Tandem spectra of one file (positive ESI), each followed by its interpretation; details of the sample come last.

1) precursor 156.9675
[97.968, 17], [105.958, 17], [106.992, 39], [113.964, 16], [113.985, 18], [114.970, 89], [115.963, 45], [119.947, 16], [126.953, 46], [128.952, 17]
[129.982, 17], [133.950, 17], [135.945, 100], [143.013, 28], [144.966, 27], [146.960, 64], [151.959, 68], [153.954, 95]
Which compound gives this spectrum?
Reads as inorganic or metal-containing ion. RT 10.6 min.

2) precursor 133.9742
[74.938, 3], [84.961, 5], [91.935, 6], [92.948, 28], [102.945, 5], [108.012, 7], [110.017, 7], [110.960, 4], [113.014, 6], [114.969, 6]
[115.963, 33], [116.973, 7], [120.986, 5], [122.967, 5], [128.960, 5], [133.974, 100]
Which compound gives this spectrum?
Reads as inorganic or metal-containing ion. RT 10.2 min.

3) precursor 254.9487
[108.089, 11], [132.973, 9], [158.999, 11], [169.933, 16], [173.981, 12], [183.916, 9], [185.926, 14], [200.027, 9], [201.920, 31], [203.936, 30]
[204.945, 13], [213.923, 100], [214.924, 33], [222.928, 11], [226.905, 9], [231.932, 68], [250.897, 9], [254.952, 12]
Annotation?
Reads as inorganic or metal-containing ion. RT 10.6 min.

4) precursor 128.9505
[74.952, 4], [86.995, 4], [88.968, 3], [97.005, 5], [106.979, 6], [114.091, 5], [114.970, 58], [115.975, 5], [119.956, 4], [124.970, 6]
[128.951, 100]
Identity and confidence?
Ion formula C2H3Cl2O2+; adduct and structure open. A better scan would help confirm this. RT 10.4 min.

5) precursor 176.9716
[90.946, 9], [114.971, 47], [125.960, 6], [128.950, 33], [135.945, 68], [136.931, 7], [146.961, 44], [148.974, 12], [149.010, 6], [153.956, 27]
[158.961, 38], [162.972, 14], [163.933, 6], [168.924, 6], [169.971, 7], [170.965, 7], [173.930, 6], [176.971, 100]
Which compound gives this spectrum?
Reads as iron adduct ion (FeC3H7NO4+). RT 10.3 min.

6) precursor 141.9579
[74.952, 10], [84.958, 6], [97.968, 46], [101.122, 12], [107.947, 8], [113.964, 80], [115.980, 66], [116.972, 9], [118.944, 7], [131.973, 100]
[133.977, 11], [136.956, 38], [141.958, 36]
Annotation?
Reads as inorganic or metal-containing ion. RT 10.5 min.

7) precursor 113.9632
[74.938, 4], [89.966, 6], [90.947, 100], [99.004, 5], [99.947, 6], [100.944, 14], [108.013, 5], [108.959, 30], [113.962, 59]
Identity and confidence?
Reads as inorganic or metal-containing ion. RT 10.4 min.

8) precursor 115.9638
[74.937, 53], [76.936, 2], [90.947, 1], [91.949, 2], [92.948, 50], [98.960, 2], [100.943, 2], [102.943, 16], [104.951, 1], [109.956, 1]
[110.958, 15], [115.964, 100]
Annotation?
Reads as inorganic or metal-containing ion. RT 10.2 min.

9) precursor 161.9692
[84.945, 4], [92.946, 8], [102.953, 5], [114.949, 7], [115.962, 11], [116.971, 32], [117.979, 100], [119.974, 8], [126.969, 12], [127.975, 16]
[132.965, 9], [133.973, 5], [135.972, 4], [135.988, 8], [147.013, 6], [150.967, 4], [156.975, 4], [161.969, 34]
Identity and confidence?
Reads as inorganic or metal-containing ion. RT 10.2 min.

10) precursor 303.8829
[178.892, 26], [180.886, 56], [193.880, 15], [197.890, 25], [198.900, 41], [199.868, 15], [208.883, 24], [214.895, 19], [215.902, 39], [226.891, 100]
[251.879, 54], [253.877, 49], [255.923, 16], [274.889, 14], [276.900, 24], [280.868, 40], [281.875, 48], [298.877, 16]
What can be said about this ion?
Reads as inorganic or metal-containing ion. RT 10.5 min.

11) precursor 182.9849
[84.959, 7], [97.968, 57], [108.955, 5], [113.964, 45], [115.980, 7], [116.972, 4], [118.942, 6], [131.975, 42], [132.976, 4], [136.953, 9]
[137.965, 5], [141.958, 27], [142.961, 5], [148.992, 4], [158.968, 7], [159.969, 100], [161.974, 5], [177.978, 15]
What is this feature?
Reads as inorganic or metal-containing ion. RT 10.3 min.

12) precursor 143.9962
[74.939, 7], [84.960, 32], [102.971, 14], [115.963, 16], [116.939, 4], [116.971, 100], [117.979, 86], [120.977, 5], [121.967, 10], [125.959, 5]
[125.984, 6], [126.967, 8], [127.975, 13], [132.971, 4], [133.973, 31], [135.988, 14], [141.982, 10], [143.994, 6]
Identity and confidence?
Reads as inorganic or metal-containing ion. RT 10.2 min.

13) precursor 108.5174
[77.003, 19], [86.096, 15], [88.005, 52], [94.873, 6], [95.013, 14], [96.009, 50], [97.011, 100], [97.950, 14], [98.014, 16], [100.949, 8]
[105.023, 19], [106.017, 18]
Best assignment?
Unassigned. RT 10.2 min.

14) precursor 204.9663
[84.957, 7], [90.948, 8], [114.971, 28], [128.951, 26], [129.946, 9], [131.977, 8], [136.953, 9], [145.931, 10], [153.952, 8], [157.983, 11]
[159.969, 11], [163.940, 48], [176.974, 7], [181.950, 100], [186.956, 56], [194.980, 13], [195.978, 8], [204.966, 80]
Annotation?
Reads as inorganic or metal-containing ion. RT 10.3 min.

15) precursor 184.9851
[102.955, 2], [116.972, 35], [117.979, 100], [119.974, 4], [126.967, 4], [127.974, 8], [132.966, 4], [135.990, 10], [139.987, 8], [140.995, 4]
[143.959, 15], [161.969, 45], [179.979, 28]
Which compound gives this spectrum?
Reads as inorganic or metal-containing ion. RT 10.2 min.

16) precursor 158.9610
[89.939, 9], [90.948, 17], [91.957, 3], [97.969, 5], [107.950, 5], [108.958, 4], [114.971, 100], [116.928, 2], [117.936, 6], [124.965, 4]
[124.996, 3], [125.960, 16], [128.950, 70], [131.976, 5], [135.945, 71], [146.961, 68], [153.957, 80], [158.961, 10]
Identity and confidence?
Reads as inorganic or metal-containing ion. RT 10.3 min.

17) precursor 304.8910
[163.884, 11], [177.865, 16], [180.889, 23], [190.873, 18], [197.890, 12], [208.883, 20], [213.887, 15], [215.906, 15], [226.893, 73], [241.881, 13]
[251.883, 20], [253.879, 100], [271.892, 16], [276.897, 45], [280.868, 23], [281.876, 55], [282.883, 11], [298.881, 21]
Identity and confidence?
Reads as inorganic or metal-containing ion. RT 10.6 min.

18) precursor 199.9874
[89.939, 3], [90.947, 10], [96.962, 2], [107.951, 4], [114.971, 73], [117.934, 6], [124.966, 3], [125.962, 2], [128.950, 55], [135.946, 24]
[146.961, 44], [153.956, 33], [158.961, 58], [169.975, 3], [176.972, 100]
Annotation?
Reads as inorganic or metal-containing ion. RT 10.3 min.

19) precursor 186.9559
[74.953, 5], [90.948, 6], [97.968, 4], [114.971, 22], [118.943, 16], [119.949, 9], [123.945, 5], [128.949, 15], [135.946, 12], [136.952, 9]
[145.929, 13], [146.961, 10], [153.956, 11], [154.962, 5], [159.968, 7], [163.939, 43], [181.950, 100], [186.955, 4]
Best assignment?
Reads as inorganic or metal-containing ion. RT 10.4 min.

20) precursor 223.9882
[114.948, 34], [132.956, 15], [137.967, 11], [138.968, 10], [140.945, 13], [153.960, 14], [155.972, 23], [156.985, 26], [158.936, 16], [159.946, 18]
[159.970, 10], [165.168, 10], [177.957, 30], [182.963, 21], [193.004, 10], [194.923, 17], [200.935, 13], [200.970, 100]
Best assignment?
Reads as inorganic or metal-containing ion. RT 10.1 min.

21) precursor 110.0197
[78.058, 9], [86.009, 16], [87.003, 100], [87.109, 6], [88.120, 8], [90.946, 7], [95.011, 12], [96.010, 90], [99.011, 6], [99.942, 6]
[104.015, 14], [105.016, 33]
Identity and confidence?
Reads as magnesium adduct ion (MgC2H4N3O+). A better scan would help confirm this. RT 10.5 min.

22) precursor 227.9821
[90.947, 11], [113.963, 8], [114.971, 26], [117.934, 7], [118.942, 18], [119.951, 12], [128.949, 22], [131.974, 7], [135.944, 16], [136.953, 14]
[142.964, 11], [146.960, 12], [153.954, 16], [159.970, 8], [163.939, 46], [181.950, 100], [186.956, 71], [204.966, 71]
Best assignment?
Reads as inorganic or metal-containing ion. RT 10.4 min.

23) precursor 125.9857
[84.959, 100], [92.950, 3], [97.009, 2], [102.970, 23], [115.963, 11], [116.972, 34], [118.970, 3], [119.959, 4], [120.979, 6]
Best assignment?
Reads as inorganic or metal-containing ion. RT 10.2 min.

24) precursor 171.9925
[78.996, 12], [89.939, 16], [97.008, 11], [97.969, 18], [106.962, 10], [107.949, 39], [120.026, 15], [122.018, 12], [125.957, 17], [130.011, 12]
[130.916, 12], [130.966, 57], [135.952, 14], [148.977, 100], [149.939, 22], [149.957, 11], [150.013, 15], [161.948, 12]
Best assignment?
Reads as inorganic or metal-containing ion. A better scan would help confirm this. RT 10.5 min.

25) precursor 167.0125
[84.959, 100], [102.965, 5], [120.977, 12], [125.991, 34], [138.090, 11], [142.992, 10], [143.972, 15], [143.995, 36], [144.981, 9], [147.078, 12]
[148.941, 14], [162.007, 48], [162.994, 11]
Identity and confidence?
Reads as inorganic or metal-containing ion. RT 10.6 min.

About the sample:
Species: Homo sapiens
Acquired on: maXis
Study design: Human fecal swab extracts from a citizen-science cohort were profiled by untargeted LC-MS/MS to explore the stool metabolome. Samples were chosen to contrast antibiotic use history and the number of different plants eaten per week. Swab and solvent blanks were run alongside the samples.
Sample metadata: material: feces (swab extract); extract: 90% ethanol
Data set: AMG 500 09202016
MassIVE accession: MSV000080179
